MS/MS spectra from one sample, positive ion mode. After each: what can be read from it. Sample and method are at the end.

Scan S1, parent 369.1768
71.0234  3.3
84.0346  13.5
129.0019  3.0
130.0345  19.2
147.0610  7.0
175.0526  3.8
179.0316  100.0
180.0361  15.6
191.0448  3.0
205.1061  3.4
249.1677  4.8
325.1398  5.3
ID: C21H25N2O4+; most likely C21H24N2O4 as [M+H]+. No structure assigned. Class: Fluorenes. This scan alone may not settle the call. (p = 0.88). RT 2.2 min.
Peak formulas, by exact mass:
- 179.0316 = C9H7O4+
- 325.1398 = C20H21O4+ loss of CH4N2
Chance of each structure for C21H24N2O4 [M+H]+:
- Fmoc-Lys-OH, NCCCCC(NC(=O)OCC1c2ccccc2-c2ccccc21)C(=O)O: 0.29
- NC(CCCCNC(=O)OCC1c2ccccc2-c2ccccc21)C(=O)O: 0.12
- not listed: 0.59

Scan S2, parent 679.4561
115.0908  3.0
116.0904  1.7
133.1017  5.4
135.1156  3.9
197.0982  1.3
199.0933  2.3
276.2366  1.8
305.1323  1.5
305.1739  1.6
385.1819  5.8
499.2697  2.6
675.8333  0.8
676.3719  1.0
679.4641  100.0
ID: Best ion formula, uncertain: C33H68NaO12+. Another ion of the same compound would help confirm this. RT 2.4 min.

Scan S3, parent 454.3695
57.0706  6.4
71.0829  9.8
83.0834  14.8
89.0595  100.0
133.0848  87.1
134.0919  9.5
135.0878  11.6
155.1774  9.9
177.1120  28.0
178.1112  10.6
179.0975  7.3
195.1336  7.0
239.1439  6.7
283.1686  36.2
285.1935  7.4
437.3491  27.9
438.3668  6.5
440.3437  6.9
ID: Tentatively CCCCCCCCCCCOCCOCCOCCOCCOCCOCCO or a related isomer (C23H48O7, [M+NH4]+). Class: Organooxygen compounds. (p = 0.62). RT 2.5 min.
Peak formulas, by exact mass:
- 57.0706 = C4H9+
- 89.0595 = C4H9O2+
- 133.0848 = C6H13O3+
- 155.1774 = C11H23+
- 177.1120 = C8H17O4+
- 437.3491 = C23H49O7+ loss of NH3
Chance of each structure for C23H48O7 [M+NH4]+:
- CCCCCCCCCCCOCCOCCOCCOCCOCCOCCO: 0.62
- not listed: 0.38

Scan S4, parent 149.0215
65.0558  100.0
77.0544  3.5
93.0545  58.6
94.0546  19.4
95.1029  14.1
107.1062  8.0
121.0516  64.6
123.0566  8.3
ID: Best ion formula, uncertain: C8H5O3+. This scan alone may not settle the call. Much of the strong signal is not assigned to this ion. RT 2.5 min.

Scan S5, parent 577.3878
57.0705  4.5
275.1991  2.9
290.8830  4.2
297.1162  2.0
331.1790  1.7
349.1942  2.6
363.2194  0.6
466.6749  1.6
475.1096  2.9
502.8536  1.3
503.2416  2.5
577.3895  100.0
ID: The ion is C28H58NaO10+. Another ion of the same compound would help confirm this. RT 2.3 min.

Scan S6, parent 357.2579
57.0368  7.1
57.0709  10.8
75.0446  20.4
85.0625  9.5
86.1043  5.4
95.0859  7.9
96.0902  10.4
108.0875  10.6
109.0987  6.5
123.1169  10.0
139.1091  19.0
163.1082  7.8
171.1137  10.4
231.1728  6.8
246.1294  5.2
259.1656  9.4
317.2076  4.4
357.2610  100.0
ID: Tentatively 2-[2-[2-(2-decoxyethoxy)ethoxy]ethoxy]ethanol, CCCCCCCCCCOCCOCCOCCOCCO or a related isomer (C18H38O5, [M+Na]+). Class: Organooxygen compounds. Another ion of the same compound would help confirm this. (p = 0.64). RT 2.4 min.
Peak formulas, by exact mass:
- 57.0709 = C4H9+
- 75.0446 = C3H7O2+
- 95.0859 = C7H11+
- 123.1169 = C9H15+
- 139.1091 = C7H16NaO+
- 357.2610 = precursor

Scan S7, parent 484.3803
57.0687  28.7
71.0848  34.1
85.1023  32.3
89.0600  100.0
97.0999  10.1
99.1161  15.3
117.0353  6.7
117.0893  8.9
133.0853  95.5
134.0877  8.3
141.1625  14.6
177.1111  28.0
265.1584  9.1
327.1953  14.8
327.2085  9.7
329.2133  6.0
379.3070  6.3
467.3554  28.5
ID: Tentatively CCCCCCCCCCOCCOCCOCCOCCOCCOCCOCCO or a related isomer (C24H50O8, [M+NH4]+). Class: Organooxygen compounds. (p = 0.65). RT 2.4 min.
Peak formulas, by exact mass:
- 57.0687 = C4H9+
- 71.0848 = C5H11+
- 85.1023 = C6H13+
- 89.0600 = C4H9O2+
- 97.0999 = C7H13+
- 99.1161 = C7H15+
- 117.0893 = C6H13O2+
- 133.0853 = C6H13O3+
- 141.1625 = C10H21+
- 177.1111 = C8H17O4+
- 467.3554 = C24H51O8+ loss of NH3
Chance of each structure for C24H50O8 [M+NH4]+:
- CCCCCCCCCCOCCOCCOCCOCCOCCOCCOCCO: 0.65
- not listed: 0.35

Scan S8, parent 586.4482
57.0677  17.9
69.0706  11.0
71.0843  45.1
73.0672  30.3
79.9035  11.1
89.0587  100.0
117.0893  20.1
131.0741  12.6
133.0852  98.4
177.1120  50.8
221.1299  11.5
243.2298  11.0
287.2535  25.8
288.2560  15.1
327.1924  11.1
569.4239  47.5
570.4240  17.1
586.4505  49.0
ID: Tentatively CCCCCCCCCCCOCCOCCOCCOCCOCCOCCOCCOCCOCCO or a related isomer (C29H60O10, [M+NH4]+). Class: Organooxygen compounds. (p = 0.69). RT 2.5 min.
Peak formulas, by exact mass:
- 69.0706 = C5H9+
- 71.0843 = C5H11+
- 89.0587 = C4H9O2+
- 117.0893 = C6H13O2+
- 133.0852 = C6H13O3+
- 177.1120 = C8H17O4+
- 221.1299 = C17H17+
- 243.2298 = C15H31O2+
- 569.4239 = C29H61O10+ loss of NH3
- 570.4240 = C28H60NO10+ loss of CH4
- 586.4505 = precursor
Chance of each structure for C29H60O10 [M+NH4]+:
- CCCCCCCCCCCOCCOCCOCCOCCOCCOCCOCCOCCOCCO: 0.69
- CCCCCCOCCOCCOCCOCCOCCOCCOCCOCCOCCOCCCCC: 0.04
- CCCCCCCCCCCCCOCOCOCCOCCOCCOCCOCCOCCOCCO: 0.03
- not listed: 0.24

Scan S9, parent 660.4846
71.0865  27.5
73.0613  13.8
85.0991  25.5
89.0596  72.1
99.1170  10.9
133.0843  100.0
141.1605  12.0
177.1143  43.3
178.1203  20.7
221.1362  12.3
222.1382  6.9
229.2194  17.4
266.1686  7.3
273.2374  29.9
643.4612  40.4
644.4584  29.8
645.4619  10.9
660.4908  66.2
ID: The ion is C32H70NO12+. Class: Organooxygen compounds. This scan alone may not settle the call. (p = 0.93). RT 2.3 min.
Peak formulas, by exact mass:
- 71.0865 = C5H11+
- 89.0596 = C4H9O2+
- 99.1170 = C7H15+
- 133.0843 = C6H13O3+
- 221.1362 = C10H21O5+
- 643.4612 = C32H67O12+ loss of NH3
- 644.4584 = C31H66NO12+ loss of CH4
- 660.4908 = precursor

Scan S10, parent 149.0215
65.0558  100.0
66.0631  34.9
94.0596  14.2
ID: Best ion formula, uncertain: C8H5O3+. This scan alone may not settle the call. Much of the strong signal is not assigned to this ion. RT 2.5 min.

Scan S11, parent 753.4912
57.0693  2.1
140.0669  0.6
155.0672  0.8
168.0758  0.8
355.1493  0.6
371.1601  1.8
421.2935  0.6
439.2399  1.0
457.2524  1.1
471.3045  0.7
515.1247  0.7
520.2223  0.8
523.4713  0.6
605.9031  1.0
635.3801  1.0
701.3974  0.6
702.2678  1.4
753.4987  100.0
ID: Best ion formula, uncertain: C36H74NaO14+. Another ion of the same compound would help confirm this. RT 2.3 min.

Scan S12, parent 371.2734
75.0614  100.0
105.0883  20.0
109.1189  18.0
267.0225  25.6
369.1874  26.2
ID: The ion is C19H40NaO5+. Another ion of the same compound would help confirm this. RT 2.5 min.

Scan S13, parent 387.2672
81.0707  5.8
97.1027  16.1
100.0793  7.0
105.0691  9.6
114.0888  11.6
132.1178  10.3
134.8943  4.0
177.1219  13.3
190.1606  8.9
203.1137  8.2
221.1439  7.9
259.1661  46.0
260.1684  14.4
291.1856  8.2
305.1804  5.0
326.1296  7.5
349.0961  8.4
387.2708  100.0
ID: Best ion formula, uncertain: C19H40NaO6+. Another ion of the same compound would help confirm this. RT 2.3 min.

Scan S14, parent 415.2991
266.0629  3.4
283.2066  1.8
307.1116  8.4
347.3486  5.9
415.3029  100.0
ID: The ion is C21H44NaO6+. Another ion of the same compound would help confirm this. RT 2.5 min.

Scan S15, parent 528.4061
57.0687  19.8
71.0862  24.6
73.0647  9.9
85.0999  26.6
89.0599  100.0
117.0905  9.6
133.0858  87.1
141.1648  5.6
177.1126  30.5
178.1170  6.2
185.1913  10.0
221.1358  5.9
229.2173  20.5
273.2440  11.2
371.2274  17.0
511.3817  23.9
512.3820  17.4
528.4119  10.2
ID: Tentatively CCCCCCCCCCOCCOCCOCCOCCOCCOCCOCCOCCO or a related isomer (C26H54O9, [M+NH4]+). Class: Organooxygen compounds. (p = 0.69). RT 2.3 min.
Peak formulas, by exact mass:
- 57.0687 = C4H9+
- 71.0862 = C5H11+
- 73.0647 = C4H9O+
- 85.0999 = C6H13+
- 89.0599 = C4H9O2+
- 117.0905 = C6H13O2+
- 133.0858 = C6H13O3+
- 141.1648 = C10H21+
- 177.1126 = C8H17O4+
- 185.1913 = C12H25O+
- 221.1358 = C10H21O5+
- 229.2173 = C14H29O2+
- 371.2274 = C16H35O9+
- 511.3817 = C26H55O9+ loss of NH3
- 512.3820 = C25H54NO9+ loss of CH4
- 528.4119 = precursor
Chance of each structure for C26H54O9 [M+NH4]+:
- CCCCCCCCCCOCCOCCOCCOCCOCCOCCOCCOCCO: 0.69
- not listed: 0.31

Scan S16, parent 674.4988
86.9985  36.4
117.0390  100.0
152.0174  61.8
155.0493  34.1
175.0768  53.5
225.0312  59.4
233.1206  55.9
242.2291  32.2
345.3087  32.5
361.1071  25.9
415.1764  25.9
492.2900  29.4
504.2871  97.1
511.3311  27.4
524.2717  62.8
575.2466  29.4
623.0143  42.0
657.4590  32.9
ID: Best ion formula, uncertain: C33H72NO12+. This scan alone may not settle the call. RT 2.2 min.

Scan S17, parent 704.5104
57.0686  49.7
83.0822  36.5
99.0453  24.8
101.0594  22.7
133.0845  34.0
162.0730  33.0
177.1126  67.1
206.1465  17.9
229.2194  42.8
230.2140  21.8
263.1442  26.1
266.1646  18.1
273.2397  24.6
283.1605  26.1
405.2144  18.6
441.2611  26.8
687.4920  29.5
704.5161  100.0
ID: Best ion formula, uncertain: C34H74NO13+. This scan alone may not settle the call. (p = 0.73). RT 2.3 min.
Peak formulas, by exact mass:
- 57.0686 = C4H9+
- 99.0453 = C5H7O2+
- 101.0594 = C5H9O2+
- 133.0845 = C6H13O3+
- 177.1126 = C8H17O4+
- 263.1442 = C19H19O+
- 273.2397 = C16H33O3+
- 687.4920 = C34H71O13+ loss of NH3
- 704.5161 = precursor

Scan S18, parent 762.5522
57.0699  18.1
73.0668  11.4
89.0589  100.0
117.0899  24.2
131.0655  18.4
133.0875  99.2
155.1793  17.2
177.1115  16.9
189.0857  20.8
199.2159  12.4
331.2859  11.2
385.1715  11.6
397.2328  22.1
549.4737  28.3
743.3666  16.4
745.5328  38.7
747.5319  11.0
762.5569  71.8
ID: Best ion formula, uncertain: C37H80NO14+. This scan alone may not settle the call. (p = 0.76). RT 2.4 min.
Peak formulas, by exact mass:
- 57.0699 = C4H9+
- 89.0589 = C4H9O2+
- 117.0899 = C6H13O2+
- 155.1793 = C11H23+
- 177.1115 = C8H17O4+
- 385.1715 = C15H29O11+
- 397.2328 = C25H33O4+
- 549.4737 = C31H65O7+
- 745.5328 = C37H77O14+ loss of NH3
- 762.5569 = precursor

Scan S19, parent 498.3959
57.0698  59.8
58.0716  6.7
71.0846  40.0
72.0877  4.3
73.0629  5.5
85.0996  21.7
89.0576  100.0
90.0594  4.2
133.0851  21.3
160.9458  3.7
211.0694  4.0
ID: The ion is C25H56NO8+. Class: Organooxygen compounds. (p = 0.96). RT 2.5 min.
Peak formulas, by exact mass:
- 57.0698 = C4H9+
- 71.0846 = C5H11+
- 73.0629 = C4H9O+
- 85.0996 = C6H13+
- 133.0851 = C6H13O3+

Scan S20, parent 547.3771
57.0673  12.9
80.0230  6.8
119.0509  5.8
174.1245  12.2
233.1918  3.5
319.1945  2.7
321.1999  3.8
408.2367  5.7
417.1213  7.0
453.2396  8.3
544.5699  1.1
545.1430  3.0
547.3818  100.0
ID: Best ion formula, uncertain: C27H56NaO9+. Another ion of the same compound would help confirm this. RT 2.5 min.

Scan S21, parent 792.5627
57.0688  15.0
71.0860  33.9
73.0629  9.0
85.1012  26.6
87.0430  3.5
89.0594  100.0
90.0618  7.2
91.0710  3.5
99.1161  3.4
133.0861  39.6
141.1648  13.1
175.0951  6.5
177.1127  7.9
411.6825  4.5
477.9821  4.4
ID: Tentatively CCCCCCCCCCOCCOCCOCCOCCOCCOCCOCCOCCOCCOCCOCCOCCOCCOCCO or a related isomer (C38H78O15, [M+NH4]+). Class: Organooxygen compounds. (p = 0.69). RT 2.3 min.
Peak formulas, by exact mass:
- 57.0688 = C4H9+
- 71.0860 = C5H11+
- 85.1012 = C6H13+
- 89.0594 = C4H9O2+
- 133.0861 = C6H13O3+
- 141.1648 = C10H21+
- 175.0951 = C8H15O4+
- 177.1127 = C8H17O4+
Chance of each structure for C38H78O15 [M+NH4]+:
- CCCCCCCCCCOCCOCCOCCOCCOCCOCCOCCOCCOCCOCCOCCOCCOCCOCCO: 0.69
- not listed: 0.31

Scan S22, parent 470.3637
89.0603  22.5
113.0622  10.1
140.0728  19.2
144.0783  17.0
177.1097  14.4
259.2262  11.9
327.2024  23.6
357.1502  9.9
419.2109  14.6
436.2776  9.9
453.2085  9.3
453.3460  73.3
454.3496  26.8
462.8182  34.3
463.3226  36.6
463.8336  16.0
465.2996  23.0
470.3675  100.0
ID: Best ion formula, uncertain: C23H52NO8+. This scan alone may not settle the call. RT 2.2 min.

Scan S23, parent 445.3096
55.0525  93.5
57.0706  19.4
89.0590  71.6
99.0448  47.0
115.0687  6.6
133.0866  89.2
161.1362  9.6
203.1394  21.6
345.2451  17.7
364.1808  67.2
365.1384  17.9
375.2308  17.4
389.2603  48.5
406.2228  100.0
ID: Low-mass fragments fit 89.0590 C4H9O2+, 57.0706 C4H9+, 55.0525 C4H7+. Commonly read as 89.0590 (polyethylene glycol unit), though other structures fit. RT 2.4 min.

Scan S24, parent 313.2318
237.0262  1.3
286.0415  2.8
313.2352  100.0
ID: The ion is C16H34NaO4+. Another ion of the same compound would help confirm this. RT 2.4 min.

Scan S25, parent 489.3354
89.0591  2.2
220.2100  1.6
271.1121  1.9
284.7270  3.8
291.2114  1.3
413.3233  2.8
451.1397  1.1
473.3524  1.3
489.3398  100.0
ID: The ion is C24H50NaO8+. Another ion of the same compound would help confirm this. RT 2.4 min.

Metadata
Organism: Antarctic bacteria
Acquired on: Agilent QTOF
Treatment: untreated control
Medium: SCA
Dataset: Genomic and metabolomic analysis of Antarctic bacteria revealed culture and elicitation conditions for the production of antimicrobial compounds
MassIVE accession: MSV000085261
